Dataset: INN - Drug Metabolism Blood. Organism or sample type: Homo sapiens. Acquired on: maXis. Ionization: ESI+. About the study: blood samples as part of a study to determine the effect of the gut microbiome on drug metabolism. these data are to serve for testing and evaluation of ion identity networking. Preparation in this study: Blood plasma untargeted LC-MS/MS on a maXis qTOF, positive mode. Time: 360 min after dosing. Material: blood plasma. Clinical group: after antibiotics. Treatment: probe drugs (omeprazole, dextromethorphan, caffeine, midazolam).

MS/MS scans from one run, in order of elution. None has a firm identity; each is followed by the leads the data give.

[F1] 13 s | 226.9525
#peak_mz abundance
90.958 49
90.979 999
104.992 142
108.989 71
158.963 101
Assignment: Likely salt cluster ion: C3H3O6Na4+. Confidence 0.97.

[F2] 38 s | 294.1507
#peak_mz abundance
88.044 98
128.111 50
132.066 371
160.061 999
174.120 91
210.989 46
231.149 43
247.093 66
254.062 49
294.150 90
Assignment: Small ions: 160.061 C6H10NO4+.

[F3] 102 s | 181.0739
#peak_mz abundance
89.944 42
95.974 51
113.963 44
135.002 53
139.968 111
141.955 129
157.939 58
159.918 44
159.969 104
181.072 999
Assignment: Reads as inorganic or metal-containing ion. This scan alone may not settle the call. Confidence 0.78.
